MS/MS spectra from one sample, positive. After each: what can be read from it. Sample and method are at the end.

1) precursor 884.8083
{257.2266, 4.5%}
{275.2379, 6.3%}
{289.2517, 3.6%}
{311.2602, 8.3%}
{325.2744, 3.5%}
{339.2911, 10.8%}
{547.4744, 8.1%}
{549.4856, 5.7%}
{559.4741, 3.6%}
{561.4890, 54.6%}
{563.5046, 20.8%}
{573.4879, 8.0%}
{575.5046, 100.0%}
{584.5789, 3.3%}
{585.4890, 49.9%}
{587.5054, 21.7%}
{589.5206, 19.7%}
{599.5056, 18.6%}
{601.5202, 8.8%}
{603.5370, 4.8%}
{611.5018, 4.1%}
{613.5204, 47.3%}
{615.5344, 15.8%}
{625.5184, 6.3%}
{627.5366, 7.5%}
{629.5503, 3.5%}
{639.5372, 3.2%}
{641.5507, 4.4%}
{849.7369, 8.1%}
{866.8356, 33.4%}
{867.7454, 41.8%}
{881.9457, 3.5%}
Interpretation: Ion formula probably C57H106NO5+. tR 611 s.
Assigned peaks: 257.2266 C19H29+; 275.2379 C19H31O+; 547.4744 C35H63O4+; 549.4856 C35H65O4+; 561.4890 C36H65O4+; 563.5046 C36H67O4+; 573.4879 C37H65O4+; 575.5046 C37H67O4+; 585.4890 C38H65O4+; 587.5054 C38H67O4+; 589.5206 C38H69O4+; 599.5056 C39H67O4+; 601.5202 C39H69O4+; 603.5370 C39H71O4+; 613.5204 C40H69O4+; 615.5344 C40H71O4+; 627.5366 C41H71O4+; 641.5507 C42H73O4+

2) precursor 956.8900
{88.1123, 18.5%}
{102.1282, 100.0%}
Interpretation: Low-mass fragments fit 102.1282 C6H16N+, 88.1123 C5H14N+. tR 617 s.

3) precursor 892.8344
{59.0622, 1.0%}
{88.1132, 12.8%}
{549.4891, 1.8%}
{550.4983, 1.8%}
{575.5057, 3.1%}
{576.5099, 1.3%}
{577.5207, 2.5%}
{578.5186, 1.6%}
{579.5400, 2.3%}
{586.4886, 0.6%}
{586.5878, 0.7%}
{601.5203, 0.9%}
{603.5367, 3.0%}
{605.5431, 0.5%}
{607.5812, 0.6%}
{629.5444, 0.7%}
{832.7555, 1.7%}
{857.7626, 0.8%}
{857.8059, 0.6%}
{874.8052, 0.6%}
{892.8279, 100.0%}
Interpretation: The ion is C56H110NO6+. A better scan would help confirm this. tR 621 s.

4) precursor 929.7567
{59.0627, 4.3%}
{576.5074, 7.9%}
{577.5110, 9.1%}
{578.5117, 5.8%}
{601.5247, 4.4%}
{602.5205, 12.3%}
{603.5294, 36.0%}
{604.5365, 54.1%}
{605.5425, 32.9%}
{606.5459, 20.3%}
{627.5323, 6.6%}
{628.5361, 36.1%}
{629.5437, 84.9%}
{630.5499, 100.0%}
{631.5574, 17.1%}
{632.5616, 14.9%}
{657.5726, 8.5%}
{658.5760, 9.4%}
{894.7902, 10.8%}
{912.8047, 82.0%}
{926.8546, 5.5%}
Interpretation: The ion is C59H102NaO6+. This ion alone may not settle the call. tR 626 s.

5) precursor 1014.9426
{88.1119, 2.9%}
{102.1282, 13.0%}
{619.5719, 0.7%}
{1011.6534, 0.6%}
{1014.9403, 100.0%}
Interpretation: Ion formula probably C65H124NO6+. tR 653 s.

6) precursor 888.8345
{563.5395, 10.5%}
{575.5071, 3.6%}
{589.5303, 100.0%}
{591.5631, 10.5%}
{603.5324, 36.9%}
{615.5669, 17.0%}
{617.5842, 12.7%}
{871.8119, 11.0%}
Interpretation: Ion formula probably C57H110NO5+. A better scan would help confirm this. tR 659 s.

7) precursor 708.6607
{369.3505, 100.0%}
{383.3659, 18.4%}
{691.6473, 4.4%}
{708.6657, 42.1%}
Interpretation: Likely SE 28:1/20:2, CCCCCC=CCC=CCCCCCCCCCC(=O)OC1CCC2(C)C(=CCC3C2CCC2(C)C(C(C)CCC(C)C(C)C)CCC32)C1 or a close isomer (C48H82O2, [M+NH4]+). tR 669 s.
Assigned peaks: 369.3505 C27H45+; 383.3659 C28H47+; 708.6657 precursor

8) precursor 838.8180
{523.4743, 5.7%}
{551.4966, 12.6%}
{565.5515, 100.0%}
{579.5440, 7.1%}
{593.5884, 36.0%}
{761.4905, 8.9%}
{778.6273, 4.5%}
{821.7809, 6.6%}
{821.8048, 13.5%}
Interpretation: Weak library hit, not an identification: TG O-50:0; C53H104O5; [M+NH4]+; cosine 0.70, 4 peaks. tR 669 s.

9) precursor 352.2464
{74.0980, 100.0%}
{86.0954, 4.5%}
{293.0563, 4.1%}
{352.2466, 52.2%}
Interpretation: Ion formula probably C20H34NO4+. A better scan would help confirm this. tR 671 s.

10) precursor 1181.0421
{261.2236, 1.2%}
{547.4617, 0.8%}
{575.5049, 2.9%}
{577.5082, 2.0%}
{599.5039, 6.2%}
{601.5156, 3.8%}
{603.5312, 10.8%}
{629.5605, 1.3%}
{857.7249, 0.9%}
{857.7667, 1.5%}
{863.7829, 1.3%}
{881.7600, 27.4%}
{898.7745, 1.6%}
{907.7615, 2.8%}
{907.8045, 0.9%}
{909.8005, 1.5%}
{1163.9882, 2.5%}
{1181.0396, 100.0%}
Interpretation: Ion formula probably C75H138NO8+. tR 676 s.
Assigned peaks: 863.7829 C58H103O4+; 881.7600 C57H101O6+; 907.7615 C58H101NO6+•; 1181.0396 precursor

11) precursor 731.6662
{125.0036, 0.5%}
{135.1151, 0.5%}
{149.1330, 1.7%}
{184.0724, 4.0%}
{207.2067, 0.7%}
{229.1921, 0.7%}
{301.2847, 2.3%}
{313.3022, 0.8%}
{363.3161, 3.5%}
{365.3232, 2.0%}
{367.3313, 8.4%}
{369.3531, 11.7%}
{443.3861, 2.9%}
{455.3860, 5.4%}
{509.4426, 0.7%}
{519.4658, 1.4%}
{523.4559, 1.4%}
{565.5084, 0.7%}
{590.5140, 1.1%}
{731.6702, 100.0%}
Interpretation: Low-mass fragments fit 149.1330 C11H17+. Ranked ion formulas (unconfirmed): C46H87N2O4+ (score 0.17, explains 77%). tR 681 s.

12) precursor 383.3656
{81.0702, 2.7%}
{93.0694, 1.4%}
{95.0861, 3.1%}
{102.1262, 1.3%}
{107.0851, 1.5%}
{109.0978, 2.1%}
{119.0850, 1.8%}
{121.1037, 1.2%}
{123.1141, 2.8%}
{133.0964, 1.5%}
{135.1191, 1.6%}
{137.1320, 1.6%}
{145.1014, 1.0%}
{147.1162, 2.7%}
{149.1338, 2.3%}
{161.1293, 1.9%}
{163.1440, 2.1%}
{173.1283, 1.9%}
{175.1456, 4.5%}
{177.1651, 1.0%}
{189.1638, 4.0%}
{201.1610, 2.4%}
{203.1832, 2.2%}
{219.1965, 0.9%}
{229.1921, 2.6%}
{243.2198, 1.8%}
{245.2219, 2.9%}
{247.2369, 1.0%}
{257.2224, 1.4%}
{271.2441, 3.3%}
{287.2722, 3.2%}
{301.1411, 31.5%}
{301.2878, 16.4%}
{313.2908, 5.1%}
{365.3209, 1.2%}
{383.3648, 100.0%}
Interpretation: Low-mass fragments fit 147.1162 C11H15+, 119.0850 C9H11+, 95.0861 C7H11+, 81.0702 C6H9+. tR 687 s.

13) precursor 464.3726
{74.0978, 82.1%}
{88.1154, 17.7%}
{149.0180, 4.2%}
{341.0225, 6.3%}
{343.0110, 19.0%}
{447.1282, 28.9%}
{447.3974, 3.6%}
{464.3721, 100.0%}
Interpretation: Ion formula probably C28H50NO4+. A better scan would help confirm this. tR 690 s.

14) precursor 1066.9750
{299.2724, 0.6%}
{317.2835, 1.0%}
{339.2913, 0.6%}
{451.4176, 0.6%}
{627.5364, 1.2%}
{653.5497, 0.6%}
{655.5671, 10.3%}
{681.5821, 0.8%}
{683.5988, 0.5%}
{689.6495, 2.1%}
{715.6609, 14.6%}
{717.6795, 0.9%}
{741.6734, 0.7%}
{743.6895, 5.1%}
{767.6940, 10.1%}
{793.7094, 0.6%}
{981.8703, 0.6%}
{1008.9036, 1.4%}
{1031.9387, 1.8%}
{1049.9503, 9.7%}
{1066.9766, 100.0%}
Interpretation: C69H128NO6+; most likely C69H124O6 as [M+NH4]+. No structure assigned. tR 701 s.
Assigned peaks: 317.2835 C22H37O+; 627.5364 C41H71O4+; 653.5497 C43H73O4+; 655.5671 C43H75O4+; 681.5821 C45H77O4+; 689.6495 C48H83NO+•; 715.6609 C47H87O4+; 741.6734 C49H89O4+; 743.6895 C49H91O4+; 767.6940 C51H91O4+; 793.7094 C53H93O4+; 1031.9387 C69H123O5+ loss of H2O + NH3; 1049.9503 C69H125O6+ loss of NH3; 1066.9766 precursor

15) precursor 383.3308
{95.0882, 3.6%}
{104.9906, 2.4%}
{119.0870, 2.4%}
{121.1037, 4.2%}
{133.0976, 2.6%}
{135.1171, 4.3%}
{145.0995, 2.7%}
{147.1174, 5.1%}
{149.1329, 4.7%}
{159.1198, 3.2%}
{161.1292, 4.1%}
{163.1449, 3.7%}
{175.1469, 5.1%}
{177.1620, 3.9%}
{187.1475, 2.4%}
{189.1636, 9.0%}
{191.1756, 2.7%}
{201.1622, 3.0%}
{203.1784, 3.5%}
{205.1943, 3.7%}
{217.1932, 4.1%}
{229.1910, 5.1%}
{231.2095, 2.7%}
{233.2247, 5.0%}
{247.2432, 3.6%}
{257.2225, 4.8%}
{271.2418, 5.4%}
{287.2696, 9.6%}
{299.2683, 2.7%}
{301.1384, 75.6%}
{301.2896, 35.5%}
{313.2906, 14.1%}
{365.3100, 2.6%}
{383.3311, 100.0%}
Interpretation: Ion formula probably C27H43O+. This spectrum alone may not be enough to confirm it. tR 705 s.

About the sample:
Source: Homo sapiens
Run details: time: 24 hours; material: cells; dose: 200 uM; strain: HuH-7_Lok; medium: delipidated serum DMEM; genotype: LOC antisense knockdown; treatment: BSA-oleic acid; method: positive mode QTOF
Project: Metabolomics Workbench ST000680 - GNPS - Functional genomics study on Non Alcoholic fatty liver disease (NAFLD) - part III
Tags: Metabolomics Workbench, ST000680, MS analysis
